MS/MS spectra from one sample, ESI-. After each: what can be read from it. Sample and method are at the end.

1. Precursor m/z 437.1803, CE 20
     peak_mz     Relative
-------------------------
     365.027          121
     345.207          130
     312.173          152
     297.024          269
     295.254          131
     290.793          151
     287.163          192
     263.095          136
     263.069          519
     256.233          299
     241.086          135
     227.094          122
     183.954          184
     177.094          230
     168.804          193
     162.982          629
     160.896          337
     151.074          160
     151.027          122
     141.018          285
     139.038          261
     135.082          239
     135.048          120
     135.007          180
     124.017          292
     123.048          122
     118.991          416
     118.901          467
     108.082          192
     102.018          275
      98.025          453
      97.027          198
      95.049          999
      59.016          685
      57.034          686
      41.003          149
By mass alone: 102.018 C3H4NO3-, 98.025 C4H4NO2-, 57.034 C3H5O-, 41.003 C2HO-. tR 45 s.

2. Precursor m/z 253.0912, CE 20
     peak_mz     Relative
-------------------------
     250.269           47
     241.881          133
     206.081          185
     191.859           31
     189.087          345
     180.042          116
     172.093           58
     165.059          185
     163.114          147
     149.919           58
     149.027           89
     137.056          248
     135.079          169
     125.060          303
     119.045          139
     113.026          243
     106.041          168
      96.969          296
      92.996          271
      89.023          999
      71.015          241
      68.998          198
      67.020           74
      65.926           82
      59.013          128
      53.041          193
By mass alone: 113.026 C5H5O3-, 89.023 C3H5O3-, 71.015 C3H3O2-, 59.013 C2H3O2-, 53.041 C4H5-. tR 45 s.

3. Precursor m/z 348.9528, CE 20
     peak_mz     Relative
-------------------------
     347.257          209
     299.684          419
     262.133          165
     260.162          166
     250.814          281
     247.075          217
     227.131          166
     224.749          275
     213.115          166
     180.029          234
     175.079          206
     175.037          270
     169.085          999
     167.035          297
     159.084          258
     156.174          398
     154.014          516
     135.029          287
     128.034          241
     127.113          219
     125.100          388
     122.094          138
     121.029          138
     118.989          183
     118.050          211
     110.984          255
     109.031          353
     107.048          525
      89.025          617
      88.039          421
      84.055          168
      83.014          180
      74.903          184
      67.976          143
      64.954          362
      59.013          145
By mass alone: 118.050 C4H8NO3-, 88.039 C3H6NO2-, 84.055 C3H6N3-, 59.013 C2H3O2-. tR 46 s.

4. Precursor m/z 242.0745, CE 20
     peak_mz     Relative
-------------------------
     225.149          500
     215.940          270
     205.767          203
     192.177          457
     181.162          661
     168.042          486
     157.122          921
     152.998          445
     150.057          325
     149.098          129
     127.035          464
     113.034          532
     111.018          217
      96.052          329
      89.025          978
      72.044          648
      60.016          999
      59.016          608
By mass alone: 113.034 C4H5N2O2-, 111.018 C4H3N2O2-, 72.044 C3H6NO-, 59.016 C2H3O2-. The spectrum may be mixed. tR 46 s.

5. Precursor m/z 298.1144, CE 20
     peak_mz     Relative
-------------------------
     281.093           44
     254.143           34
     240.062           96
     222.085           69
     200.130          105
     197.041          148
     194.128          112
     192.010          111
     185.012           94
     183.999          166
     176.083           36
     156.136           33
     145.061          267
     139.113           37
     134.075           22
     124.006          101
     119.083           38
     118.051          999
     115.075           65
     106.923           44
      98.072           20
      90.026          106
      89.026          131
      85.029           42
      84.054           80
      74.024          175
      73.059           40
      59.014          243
Neutral losses: C6H12O6 to 118.051. By mass alone: 74.024 C2H4NO2-, 59.014 C2H3O2-. tR 47 s.

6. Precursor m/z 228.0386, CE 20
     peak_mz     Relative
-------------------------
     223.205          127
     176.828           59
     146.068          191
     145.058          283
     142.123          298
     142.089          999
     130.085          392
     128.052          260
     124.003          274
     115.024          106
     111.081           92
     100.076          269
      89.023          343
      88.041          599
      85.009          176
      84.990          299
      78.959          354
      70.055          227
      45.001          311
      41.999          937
By mass alone: 89.023 C3H5O3-, 88.041 C3H6NO2-. The spectrum may be mixed. tR 47 s.

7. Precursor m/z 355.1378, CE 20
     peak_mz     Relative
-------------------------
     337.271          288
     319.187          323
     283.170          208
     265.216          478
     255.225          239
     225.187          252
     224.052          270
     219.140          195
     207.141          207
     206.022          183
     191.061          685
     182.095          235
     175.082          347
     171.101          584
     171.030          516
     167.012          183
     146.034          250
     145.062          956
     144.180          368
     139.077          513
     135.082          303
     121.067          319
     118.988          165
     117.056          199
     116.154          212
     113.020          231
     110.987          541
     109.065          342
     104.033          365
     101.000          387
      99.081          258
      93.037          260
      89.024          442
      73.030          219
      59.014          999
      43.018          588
By mass alone: 73.030 C3H5O2-, 59.014 C2H3O2-, 43.018 C2H3O-. tR 47 s.

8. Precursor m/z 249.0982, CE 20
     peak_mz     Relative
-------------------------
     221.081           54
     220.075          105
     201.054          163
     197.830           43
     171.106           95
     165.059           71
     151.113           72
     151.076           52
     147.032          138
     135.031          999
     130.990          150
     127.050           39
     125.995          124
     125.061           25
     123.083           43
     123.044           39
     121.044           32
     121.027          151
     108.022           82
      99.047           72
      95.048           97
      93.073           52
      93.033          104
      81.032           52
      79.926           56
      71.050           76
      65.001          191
By mass alone: 99.047 C5H7O2-. Formula candidates: C11H13N4O3- 0.10. tR 48 s.

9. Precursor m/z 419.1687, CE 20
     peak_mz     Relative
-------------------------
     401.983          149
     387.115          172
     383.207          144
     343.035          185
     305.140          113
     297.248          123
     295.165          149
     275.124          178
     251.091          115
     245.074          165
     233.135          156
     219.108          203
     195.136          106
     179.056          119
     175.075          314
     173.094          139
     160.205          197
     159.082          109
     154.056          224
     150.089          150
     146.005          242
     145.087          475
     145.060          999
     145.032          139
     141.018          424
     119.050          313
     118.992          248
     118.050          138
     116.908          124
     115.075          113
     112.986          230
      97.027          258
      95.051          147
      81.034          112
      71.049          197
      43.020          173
By mass alone: 145.060 C5H9N2O3-, 118.050 C4H8NO3-, 43.020 C2H3O-. tR 48 s.

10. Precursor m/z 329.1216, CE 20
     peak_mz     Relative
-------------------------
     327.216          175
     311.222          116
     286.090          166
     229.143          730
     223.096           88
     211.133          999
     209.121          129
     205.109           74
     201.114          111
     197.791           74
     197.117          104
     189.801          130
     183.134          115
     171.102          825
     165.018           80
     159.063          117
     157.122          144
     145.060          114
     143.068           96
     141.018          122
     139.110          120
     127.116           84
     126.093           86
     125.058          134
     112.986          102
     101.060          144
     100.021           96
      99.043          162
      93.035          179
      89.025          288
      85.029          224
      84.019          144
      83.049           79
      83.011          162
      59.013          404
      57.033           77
By mass alone: 59.013 C2H3O2-, 57.033 C3H5O-. The spectrum may be mixed. tR 48 s.

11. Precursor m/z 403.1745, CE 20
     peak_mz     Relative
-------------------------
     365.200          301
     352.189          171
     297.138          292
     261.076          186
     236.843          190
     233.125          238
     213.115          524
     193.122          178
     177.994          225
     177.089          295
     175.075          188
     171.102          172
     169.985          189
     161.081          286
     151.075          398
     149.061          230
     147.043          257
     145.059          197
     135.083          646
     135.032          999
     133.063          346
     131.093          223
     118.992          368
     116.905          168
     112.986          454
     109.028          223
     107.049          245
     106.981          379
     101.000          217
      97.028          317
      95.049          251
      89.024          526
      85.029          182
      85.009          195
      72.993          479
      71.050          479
By mass alone: 89.024 C3H5O3-, 72.993 C2HO3-. tR 49 s.

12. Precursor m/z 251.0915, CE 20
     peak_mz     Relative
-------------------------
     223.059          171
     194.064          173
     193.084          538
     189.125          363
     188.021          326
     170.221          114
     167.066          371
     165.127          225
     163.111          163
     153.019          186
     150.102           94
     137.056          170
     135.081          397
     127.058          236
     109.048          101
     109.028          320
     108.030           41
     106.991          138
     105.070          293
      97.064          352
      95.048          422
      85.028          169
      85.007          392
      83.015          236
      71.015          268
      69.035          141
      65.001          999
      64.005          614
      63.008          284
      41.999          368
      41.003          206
By mass alone: 83.015 C4H3O2-, 71.015 C3H3O2-, 41.003 C2HO-. The spectrum may be mixed. tR 49 s.

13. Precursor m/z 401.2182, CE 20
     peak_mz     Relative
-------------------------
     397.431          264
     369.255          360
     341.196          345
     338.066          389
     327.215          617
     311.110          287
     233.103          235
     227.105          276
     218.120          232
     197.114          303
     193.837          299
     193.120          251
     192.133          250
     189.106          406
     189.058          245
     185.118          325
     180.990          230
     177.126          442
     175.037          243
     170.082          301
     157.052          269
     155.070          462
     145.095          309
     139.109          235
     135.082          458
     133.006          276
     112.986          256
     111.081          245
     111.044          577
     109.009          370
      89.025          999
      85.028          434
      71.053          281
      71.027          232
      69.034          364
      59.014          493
Neutral losses: C2H4O2 to 341.196, C2H2O3 to 327.215. By mass alone: 71.027 C2H3N2O-, 59.014 C2H3O2-. tR 49 s.

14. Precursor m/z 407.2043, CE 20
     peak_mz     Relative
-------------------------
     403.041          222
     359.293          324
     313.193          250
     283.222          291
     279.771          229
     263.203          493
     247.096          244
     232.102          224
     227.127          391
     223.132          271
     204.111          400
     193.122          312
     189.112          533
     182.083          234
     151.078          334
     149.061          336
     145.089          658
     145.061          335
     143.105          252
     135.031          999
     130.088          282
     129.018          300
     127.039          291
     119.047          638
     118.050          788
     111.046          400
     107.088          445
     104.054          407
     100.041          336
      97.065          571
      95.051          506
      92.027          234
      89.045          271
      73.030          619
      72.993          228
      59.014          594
By mass alone: 118.050 C4H8NO3-, 107.088 C8H11-, 100.041 C4H6NO2-, 73.030 C3H5O2-, 72.993 C2HO3-, 59.014 C2H3O2-. tR 50 s.

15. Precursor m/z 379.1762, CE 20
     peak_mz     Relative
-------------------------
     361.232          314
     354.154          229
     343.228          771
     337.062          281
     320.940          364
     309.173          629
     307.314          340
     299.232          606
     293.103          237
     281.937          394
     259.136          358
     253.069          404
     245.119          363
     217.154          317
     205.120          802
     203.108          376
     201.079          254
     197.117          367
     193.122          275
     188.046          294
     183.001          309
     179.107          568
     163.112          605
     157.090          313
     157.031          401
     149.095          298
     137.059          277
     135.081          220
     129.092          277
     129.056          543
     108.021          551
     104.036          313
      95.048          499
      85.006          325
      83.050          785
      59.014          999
Tentative composition C20H27O7-. The spectrum may be mixed. tR 50 s.
Peaks: 59.014 C2H3O2-; 83.050 C5H7O-; 129.056 C6H9O3-; 129.092 C7H13O2-; 135.081 C9H11O-; 137.059 C8H9O2-; 163.112 C11H15O-; 179.107 C11H15O2-; 193.122 C12H17O2-; 197.117 C11H17O3-; 201.079 C9H13O5-; 203.108 C13H15O2-; 245.119 C15H17O3-; 253.069 C12H13O6-; 259.136 C16H19O3-; 293.103 C15H17O6- loss of C5H10O; 309.173 C17H25O5- loss of C3H2O2

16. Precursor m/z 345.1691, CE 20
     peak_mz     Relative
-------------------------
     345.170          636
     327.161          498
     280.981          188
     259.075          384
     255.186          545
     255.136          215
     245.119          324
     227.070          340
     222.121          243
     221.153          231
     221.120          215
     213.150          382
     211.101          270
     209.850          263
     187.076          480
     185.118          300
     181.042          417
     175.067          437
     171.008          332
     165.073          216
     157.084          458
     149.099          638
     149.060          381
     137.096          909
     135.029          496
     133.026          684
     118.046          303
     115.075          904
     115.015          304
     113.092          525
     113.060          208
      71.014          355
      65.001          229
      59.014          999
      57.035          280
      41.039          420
Neutral losses: H2O to 327.161. By mass alone: 71.014 C3H3O2-, 59.014 C2H3O2-, 57.035 C3H5O-, 41.039 C3H5-. The spectrum may be mixed. tR 51 s.

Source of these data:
Study organism: Mesocricetus auratus
Mass spectrometer: Agilent 6545 QTOF
Preparation in this study: Right brain hemisphere snap-frozen, lipids extracted at CEMBIO; reversed-phase UHPLC (Poroshell 120 EC-C18) with Agilent 6545 QTOF-MS, positive and negative ESI, iterative MS/MS.
This injection: material: Brain; chromatography: Reversed phase; Agilent InfinityLab Poroshell 120 EC-C18 (100 x 3mm,2.7um)
Dataset: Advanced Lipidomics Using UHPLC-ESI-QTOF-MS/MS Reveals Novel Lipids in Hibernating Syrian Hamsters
